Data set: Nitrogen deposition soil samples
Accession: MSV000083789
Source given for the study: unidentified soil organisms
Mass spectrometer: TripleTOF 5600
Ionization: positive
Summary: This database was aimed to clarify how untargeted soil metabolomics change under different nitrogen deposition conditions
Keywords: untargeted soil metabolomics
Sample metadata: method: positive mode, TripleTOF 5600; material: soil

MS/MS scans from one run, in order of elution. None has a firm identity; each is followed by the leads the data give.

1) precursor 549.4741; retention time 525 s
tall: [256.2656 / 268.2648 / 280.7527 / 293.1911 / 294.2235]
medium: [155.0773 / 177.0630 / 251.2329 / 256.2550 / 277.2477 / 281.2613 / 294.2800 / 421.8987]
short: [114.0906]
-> Tentative composition C32H66KN2O2+. Another ion of the same compound would help confirm this.

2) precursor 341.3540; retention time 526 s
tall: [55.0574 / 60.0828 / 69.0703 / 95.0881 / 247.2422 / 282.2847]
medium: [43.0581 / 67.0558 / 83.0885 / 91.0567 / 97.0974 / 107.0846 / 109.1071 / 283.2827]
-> Likely formula C21H44N2O ([M+H]+, ion C21H45N2O+). Some main peaks are unassigned, so the spectrum may be mixed.

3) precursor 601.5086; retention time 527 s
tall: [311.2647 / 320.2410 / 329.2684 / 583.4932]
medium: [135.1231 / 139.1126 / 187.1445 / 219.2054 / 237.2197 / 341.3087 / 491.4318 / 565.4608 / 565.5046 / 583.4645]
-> Composition C36H70KN2O2+; not identified further. Another ion of the same compound would help confirm this.

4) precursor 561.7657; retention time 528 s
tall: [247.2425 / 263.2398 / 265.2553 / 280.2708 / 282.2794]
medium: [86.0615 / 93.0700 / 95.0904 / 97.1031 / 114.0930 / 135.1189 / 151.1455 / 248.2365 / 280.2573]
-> Small ions: 114.0930 C6H12NO+, 86.0615 C4H8NO+. No formula scored well. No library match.

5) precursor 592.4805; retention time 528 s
tall: [83.0871 [C6H11+] / 95.0868 [C7H11+] / 97.1020 [C7H13+] / 121.1022 [C9H13+] / 135.1173 [C10H15+] / 149.1343 [C11H17+] / 247.2423 [C18H31+] / 265.2536 [C18H33O+] / 282.2801 [C18H36NO+] / 395.3882 [C26H51O2+]]
medium: [69.0721 / 81.0714 [C6H9+] / 107.0868 [C8H11+] / 109.1028 [C8H13+]]
-> Tentative composition C32H66NO8+. (p = 0.63)

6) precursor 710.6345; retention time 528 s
tall: [282.2815 [C18H36NO+] / 411.3484 [C25H47O4+] / 429.3764]
medium: [247.2472 / 282.2668 / 375.3599 [C26H47O+] / 393.3743 [C26H49O2+] / 411.3133 [C24H43O5+] / 411.3911]
short: [71.0914 / 83.0861 / 245.2247 / 429.3034 / 692.6218]
-> Tentative composition C43H84NO6+. Likely class: Glycerolipids. (p = 0.75)

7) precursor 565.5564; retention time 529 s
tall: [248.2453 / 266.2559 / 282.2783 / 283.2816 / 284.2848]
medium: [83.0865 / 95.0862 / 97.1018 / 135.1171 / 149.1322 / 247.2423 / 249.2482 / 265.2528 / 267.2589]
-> Tentative composition C36H71N2O2+. The selected precursor is its M+2 isotope peak. (p = 0.61)

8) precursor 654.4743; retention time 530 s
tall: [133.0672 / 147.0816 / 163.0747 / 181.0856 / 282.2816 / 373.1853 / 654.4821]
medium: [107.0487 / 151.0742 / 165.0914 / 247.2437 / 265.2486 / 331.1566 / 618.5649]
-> No formula scored well. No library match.
